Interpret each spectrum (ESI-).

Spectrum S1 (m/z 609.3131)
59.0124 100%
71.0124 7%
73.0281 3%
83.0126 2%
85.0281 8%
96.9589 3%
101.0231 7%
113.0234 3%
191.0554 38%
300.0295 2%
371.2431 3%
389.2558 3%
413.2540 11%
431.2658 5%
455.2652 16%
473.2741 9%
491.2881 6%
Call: Tentative composition C28H49O14-. Energy setting: 27.5.

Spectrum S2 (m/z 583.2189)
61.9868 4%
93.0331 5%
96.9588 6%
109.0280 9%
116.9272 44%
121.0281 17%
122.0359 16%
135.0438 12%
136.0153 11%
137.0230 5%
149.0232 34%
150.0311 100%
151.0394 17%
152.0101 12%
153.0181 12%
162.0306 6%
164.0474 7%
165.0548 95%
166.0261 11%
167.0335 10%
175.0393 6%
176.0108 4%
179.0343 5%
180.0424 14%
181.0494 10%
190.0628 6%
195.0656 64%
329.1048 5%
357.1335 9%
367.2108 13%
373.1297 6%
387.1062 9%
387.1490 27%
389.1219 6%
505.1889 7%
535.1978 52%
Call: By mass alone: 166.0261 C6H4N3O3-, 162.0306 C7H4N3O2-, 150.0311 C6H4N3O2-, 122.0359 C5H4N3O-. Energy setting: 27.5.

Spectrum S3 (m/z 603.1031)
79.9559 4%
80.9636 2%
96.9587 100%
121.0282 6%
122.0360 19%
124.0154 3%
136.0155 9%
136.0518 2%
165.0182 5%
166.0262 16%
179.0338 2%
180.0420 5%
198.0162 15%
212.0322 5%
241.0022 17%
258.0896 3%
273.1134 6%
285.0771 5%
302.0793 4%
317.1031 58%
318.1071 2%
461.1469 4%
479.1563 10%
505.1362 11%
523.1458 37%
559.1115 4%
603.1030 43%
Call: Tentative composition C24H27O16S-. Energy setting: 27.5.

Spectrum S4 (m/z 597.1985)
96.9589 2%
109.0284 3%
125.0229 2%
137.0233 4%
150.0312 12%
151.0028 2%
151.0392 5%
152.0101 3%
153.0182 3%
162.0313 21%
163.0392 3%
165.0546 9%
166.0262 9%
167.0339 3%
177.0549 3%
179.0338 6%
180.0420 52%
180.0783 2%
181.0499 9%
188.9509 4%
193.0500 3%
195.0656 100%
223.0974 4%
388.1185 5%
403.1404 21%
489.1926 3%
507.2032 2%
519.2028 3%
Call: By mass alone: 166.0262 C6H4N3O3-, 150.0312 C6H4N3O2-. Formula candidates: C32H29N4O8- (score 0.08, explains 97%). Energy setting: 27.5.

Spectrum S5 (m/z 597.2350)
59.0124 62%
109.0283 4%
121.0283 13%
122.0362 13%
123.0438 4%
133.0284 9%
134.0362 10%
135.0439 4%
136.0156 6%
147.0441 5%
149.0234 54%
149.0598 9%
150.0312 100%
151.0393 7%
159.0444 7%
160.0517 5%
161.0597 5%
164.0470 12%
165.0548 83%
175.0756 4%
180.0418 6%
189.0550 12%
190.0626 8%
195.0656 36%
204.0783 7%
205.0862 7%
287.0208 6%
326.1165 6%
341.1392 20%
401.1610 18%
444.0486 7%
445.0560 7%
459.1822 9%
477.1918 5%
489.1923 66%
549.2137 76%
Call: By mass alone: 150.0312 C6H4N3O2-, 122.0362 C5H4N3O-. Formula candidates: C33H33N4O7- (score 0.14, explains 100%). Energy setting: 27.5.

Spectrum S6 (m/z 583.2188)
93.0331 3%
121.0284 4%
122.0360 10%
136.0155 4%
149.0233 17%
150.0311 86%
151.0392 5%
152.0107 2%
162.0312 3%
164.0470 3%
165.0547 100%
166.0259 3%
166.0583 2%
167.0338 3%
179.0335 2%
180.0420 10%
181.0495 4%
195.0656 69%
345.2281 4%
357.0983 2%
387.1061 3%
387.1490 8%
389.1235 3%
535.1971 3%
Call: By mass alone: 150.0311 C6H4N3O2-, 122.0360 C5H4N3O-. Energy setting: 27.5.

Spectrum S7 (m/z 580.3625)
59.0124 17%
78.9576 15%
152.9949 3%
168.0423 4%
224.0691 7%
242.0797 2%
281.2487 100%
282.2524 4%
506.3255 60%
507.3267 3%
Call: Tentatively the lipid LPC 18:1 (C26H52NO7P, [M+CH3COO]-). (p = 0.58). Energy setting: 27.5.
Peaks:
- 506.3255: C25H49NO7P- loss of C3H6O2
- 281.2487: C18H33O2-
- 224.0691: C7H15NO5P-

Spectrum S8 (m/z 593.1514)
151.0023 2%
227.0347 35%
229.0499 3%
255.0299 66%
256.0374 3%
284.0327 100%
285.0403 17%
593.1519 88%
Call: Tentatively kaempferol-3-O-rutinoside, CC1OC(OCC2OC(Oc3c(-c4ccc(O)cc4)oc4cc(O)cc(O)c4c3=O)C(O)C(O)C2O)C(O)C(O)C1O or a related isomer (C27H30O15, [M-H]-). Class: Flavonoids. (p = 0.66). Energy setting: 27.5.
Ranked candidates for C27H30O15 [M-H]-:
- kaempferol-3-O-rutinoside, CC1OC(OCC2OC(Oc3c(-c4ccc(O)cc4)oc4cc(O)cc(O)c4c3=O)C(O)C(O)C2O)C(O)C(O)C1O (0.66)
- Kaempferol-3-O-glucoside-3''-rhamnoside, CC1OC(OC2C(O)C(CO)OC(Oc3c(-c4ccc(O)cc4)oc4cc(O)cc(O)c4c3=O)C2O)C(O)C(O)C1O (0.03)
- Kaempferol-7-O-neohesperidoside, CC1OC(OC2C(Oc3c(-c4ccc(O)cc4)oc4cc(O)cc(O)c4c3=O)OC(CO)C(O)C2O)C(O)C(O)C1O (0.03)
- none of these (0.28)
Peaks:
- 593.1519: C27H29O15- precursor
- 285.0403: C15H9O6-
- 284.0327: C15H8O6-•
- 227.0347: C13H7O4-

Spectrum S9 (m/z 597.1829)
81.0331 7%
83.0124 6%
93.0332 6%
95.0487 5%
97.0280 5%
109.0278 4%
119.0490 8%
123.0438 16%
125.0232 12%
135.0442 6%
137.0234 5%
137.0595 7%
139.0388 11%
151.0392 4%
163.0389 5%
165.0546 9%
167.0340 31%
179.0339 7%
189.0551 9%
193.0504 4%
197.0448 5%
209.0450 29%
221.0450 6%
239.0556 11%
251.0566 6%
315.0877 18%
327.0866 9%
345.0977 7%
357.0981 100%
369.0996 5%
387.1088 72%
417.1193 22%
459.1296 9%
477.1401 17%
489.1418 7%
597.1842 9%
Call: [M-H]- of C27H34O15; best candidate, uncertain: Phloretin + C-Hex, C-Hex, O=C(CCc1ccc(O)cc1)c1c(O)c(C2OC(CO)C(O)C(O)C2O)c(O)c(C2OC(CO)C(O)C(O)C2O)c1O. (p = 0.53). Energy setting: 27.5.
Ranked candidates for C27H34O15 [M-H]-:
- Phloretin + C-Hex, C-Hex, O=C(CCc1ccc(O)cc1)c1c(O)c(C2OC(CO)C(O)C(O)C2O)c(O)c(C2OC(CO)C(O)C(O)C2O)c1O (0.53)
- none of these (0.47)
Peaks:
- 597.1842: C27H33O15- precursor
- 489.1418: C24H25O11-
- 477.1401: C23H25O11-
- 459.1296: C23H23O10-
- 417.1193: C21H21O9-
- 387.1088: C20H19O8-
- 369.0996: C20H17O7-
- 357.0981: C19H17O7-
- 345.0977: C18H17O7-
- 315.0877: C17H15O6-
- 251.0566: C12H11O6-
- 239.0556: C11H11O6-
- 221.0450: C11H9O5-
- 209.0450: C10H9O5-
- 197.0448: C9H9O5-
- 193.0504: C10H9O4-
- 189.0551: C11H9O3-

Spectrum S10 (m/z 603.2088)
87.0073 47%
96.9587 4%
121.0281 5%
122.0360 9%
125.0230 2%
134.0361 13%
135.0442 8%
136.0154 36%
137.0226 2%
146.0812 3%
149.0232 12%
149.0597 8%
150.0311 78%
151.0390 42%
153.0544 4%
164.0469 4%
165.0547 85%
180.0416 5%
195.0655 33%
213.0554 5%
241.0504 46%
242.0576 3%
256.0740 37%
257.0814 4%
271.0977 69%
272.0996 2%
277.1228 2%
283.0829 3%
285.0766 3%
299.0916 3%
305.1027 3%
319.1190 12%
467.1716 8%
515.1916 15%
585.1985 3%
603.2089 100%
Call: By mass alone: 150.0311 C6H4N3O2-, 122.0360 C5H4N3O-. Formula candidates: C31H31N4O9- (score 0.13, explains 100%). Energy setting: 27.5.

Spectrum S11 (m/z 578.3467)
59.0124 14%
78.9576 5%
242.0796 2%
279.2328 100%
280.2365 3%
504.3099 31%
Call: Tentatively the lipid LPC 18:2 (C26H50NO7P, [M+CH3COO]-). (p = 0.50). Energy setting: 27.5.
Peaks:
- 504.3099: C25H47NO7P- loss of C3H6O2
- 279.2328: C18H31O2-

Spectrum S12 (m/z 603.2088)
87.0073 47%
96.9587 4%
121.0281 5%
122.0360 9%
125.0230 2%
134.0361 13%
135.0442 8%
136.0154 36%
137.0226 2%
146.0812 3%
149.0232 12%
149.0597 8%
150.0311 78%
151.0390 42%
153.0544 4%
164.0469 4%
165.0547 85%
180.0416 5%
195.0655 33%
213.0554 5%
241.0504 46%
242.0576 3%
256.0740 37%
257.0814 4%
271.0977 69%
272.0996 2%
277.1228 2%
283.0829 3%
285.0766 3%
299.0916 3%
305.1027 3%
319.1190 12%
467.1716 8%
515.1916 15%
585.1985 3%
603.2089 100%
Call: By mass alone: 150.0311 C6H4N3O2-, 122.0360 C5H4N3O-. Formula candidates: C31H31N4O9- (score 0.13, explains 100%). Energy setting: 27.5.

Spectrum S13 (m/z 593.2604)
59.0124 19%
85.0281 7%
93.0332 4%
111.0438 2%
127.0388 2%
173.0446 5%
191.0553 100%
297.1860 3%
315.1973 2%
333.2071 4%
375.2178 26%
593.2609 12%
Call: Ion C30H41O12-, likely [M-H]- of C30H42O12; structure open. Energy setting: 27.5.

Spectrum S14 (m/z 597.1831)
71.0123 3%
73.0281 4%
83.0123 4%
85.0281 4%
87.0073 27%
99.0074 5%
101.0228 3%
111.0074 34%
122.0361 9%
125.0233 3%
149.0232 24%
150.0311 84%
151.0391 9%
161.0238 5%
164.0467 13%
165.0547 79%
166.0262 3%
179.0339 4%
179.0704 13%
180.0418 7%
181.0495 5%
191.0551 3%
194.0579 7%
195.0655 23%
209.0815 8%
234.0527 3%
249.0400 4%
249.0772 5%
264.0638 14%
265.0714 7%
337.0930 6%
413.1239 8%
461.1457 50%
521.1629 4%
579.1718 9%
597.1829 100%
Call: By mass alone: 150.0311 C6H4N3O2-, 122.0361 C5H4N3O-. Formula candidates: C28H29N4O11- (score 0.18, explains 96%). Energy setting: 27.5.

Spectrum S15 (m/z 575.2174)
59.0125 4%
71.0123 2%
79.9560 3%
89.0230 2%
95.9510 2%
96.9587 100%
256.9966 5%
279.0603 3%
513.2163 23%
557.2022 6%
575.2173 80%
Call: Tentative composition C26H39O12S-. Energy setting: 27.5.

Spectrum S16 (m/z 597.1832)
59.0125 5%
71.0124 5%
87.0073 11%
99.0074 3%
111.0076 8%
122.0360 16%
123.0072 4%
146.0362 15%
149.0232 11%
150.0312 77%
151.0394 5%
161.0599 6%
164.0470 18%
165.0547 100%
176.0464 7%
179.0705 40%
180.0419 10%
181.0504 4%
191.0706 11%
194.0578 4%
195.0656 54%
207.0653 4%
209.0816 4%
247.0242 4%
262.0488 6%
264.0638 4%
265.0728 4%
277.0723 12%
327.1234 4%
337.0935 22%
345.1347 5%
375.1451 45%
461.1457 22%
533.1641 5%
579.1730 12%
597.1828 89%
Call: Losses from the precursor: H2O to 579.1730. By mass alone: 150.0312 C6H4N3O2-, 122.0360 C5H4N3O-. Formula candidates: C28H29N4O11- (score 0.26, explains 100%). Energy setting: 27.5.

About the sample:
Study organism: Ginkgo biloba
MS platform: Q Exactive
Title: Reference metabolome of Ginkgo biloba, several tissues, redundant spectra removed
